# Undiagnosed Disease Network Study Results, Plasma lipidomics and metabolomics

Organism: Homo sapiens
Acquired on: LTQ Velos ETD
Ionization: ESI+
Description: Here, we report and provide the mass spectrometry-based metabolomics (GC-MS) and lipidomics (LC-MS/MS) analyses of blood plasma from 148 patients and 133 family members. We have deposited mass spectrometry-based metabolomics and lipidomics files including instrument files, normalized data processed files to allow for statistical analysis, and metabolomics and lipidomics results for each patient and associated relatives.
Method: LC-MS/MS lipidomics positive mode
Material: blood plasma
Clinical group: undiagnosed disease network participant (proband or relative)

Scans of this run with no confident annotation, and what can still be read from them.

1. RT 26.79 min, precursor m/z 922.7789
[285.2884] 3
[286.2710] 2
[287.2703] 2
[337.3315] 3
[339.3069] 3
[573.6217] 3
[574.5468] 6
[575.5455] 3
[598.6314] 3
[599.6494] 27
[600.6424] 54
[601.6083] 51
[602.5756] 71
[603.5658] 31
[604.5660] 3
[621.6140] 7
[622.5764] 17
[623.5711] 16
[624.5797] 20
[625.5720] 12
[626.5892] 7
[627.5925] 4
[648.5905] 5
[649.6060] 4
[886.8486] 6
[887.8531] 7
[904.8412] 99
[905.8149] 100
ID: Composition C59H102NO6+; not identified further. The selected precursor is its M+2 isotope peak.

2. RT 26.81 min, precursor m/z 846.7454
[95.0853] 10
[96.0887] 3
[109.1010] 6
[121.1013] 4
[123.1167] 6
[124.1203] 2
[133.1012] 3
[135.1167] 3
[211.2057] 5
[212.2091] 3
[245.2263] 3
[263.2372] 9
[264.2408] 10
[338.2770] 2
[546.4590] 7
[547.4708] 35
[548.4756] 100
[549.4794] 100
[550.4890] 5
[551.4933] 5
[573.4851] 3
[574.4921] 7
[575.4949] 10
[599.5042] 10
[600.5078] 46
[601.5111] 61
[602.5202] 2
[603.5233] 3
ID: Composition C53H98NO6+; not identified further. The selected precursor is its M+2 isotope peak.

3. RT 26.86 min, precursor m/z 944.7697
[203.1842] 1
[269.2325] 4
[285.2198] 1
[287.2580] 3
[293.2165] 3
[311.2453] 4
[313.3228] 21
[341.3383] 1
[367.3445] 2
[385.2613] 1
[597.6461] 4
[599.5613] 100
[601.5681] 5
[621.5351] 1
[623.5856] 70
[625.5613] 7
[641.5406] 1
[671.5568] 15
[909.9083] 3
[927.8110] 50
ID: Best ion formula, uncertain: C61H102NO6+.
Fragment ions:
  599.5613 C37H75O5+

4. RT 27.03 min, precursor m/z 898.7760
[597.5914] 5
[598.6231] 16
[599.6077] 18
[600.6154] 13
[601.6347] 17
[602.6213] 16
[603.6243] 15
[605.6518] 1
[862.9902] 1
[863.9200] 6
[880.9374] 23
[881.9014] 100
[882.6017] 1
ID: Composition C57H102NO6+; not identified further. The selected precursor is its M+2 isotope peak.

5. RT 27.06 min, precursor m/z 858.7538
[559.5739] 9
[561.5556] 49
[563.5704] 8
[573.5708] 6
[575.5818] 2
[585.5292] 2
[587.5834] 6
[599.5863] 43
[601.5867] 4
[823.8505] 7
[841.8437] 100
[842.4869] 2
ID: Best ion formula, uncertain: C54H100NO6+. A better scan would help confirm this. Some main peaks are unassigned, so the spectrum may be mixed.

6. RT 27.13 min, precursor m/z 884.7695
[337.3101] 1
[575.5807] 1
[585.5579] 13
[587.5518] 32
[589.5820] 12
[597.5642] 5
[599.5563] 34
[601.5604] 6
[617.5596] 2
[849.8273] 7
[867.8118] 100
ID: Best ion formula, uncertain: C56H102NO6+. A better scan would help confirm this. Some main peaks are unassigned, so the spectrum may be mixed.

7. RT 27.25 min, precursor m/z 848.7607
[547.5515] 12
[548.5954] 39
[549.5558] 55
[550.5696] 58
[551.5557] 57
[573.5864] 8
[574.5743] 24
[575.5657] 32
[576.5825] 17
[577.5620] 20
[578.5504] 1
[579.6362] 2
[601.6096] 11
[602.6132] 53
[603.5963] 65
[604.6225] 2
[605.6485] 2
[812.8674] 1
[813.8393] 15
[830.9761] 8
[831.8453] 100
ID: Best ion formula, uncertain: C53H100NO6+. The selected precursor is its M+2 isotope peak.

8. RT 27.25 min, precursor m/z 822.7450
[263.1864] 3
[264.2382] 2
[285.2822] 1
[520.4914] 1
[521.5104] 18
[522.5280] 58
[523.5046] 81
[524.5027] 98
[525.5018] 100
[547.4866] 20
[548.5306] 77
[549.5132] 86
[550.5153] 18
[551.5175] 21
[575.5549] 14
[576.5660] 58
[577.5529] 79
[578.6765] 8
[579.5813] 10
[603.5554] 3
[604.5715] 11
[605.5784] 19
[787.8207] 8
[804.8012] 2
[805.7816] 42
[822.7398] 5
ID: Best ion formula, uncertain: C51H98NO6+. The selected precursor is its M+2 isotope peak.

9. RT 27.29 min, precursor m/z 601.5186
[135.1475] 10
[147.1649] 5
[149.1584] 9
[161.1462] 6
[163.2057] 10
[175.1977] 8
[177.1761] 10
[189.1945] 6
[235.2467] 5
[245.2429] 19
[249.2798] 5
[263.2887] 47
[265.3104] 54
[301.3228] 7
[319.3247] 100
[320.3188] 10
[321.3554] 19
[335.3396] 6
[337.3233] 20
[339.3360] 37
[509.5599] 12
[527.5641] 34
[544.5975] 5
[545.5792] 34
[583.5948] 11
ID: Best ion formula, uncertain: C39H69O4+. A better scan would help confirm this.

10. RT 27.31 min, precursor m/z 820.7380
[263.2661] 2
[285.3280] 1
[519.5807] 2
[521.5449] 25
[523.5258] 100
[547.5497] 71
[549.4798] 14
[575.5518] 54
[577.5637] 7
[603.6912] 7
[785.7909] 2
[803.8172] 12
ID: Composition C51H98NO6+; not identified further. A better scan would help confirm this.

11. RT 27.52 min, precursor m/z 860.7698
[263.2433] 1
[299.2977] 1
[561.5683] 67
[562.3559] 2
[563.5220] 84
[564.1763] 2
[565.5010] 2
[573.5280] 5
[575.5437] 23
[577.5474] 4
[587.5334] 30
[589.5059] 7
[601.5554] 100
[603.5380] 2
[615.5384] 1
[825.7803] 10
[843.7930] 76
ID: Composition C54H102NO6+; not identified further. A better scan would help confirm this.

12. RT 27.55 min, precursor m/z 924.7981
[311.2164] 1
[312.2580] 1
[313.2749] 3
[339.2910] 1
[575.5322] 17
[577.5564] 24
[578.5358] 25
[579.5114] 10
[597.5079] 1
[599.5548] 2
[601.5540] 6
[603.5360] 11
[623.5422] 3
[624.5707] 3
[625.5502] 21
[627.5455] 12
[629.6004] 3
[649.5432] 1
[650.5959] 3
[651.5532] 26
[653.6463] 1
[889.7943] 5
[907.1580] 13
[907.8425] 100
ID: Composition C59H106NO6+; not identified further. A better scan would help confirm this.

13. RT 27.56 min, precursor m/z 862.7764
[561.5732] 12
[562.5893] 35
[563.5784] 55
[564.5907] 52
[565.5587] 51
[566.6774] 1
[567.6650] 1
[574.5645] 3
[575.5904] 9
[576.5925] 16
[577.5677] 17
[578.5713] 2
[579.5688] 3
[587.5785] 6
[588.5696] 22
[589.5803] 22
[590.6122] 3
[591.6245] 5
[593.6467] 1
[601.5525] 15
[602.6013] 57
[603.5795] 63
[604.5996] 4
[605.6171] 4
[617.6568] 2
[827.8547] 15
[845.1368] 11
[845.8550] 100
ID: Best ion formula, uncertain: C54H102NO6+. The selected precursor is its M+2 isotope peak.

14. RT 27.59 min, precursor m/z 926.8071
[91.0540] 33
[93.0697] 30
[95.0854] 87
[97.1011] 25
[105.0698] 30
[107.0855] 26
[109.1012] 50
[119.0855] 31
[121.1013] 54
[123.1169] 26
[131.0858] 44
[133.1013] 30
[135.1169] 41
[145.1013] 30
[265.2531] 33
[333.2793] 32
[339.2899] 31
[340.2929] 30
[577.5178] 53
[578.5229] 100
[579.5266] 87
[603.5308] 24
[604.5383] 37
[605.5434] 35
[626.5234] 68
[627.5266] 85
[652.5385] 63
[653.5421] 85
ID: Composition C59H106NO6+; not identified further. Class: Glycerolipids. The selected precursor is its M+2 isotope peak.

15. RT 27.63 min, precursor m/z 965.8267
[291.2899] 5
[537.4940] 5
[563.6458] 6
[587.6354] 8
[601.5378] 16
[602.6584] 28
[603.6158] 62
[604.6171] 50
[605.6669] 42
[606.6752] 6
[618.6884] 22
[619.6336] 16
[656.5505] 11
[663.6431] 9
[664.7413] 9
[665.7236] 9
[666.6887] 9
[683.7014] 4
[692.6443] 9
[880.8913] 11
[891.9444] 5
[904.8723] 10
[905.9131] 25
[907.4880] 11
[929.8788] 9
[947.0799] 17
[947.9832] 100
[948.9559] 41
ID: Best ion formula, uncertain: C61H109N2O6+. This ion alone may not settle the call.

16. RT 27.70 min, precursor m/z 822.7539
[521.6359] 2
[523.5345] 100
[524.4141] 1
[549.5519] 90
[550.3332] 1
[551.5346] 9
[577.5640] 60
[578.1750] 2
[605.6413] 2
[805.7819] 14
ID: Composition C51H100NO6+; not identified further. A better scan would help confirm this.

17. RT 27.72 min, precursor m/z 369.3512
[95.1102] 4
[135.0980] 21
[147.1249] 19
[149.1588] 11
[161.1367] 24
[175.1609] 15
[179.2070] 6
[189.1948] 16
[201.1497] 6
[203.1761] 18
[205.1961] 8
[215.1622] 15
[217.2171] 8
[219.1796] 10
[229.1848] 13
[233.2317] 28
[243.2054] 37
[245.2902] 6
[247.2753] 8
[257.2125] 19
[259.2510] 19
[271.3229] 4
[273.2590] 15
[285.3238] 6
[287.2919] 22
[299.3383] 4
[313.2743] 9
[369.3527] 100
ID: Best ion formula, uncertain: C27H45+. A better scan would help confirm this. Some main peaks are unassigned, so the spectrum may be mixed.

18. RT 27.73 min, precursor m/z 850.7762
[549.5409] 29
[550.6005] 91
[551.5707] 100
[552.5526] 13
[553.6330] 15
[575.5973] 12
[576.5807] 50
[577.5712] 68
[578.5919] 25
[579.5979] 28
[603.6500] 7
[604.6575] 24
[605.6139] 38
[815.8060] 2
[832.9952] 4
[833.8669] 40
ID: Best ion formula, uncertain: C53H102NO6+. The selected precursor is its M+2 isotope peak.

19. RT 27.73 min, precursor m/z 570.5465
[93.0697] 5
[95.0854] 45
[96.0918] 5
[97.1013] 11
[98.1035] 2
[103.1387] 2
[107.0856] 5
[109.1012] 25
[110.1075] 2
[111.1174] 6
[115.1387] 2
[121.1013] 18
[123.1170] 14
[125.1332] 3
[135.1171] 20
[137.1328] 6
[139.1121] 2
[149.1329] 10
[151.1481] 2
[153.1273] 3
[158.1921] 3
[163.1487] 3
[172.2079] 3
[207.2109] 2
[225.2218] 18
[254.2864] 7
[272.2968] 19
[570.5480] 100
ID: Tentative formulas, best first: C35H72NO4+ (score 0.81, explains 79%). If C35H72NO4+: main product ions: 225.2218 C15H29O+, 207.2109 C15H27+, 163.1487 C12H19+, 153.1273 C10H17O+, 151.1481 C11H19+, 149.1329 C11H17+, 137.1328 C10H17+, 135.1171 C10H15+, 125.1332 C9H17+, 123.1170 C9H15+, 121.1013 C9H13+, 111.1174 C8H15+, 109.1012 C8H13+, 107.0856 C8H11+, 97.1013 C7H13+, 95.0854 C7H11+, 93.0697 C7H9+.
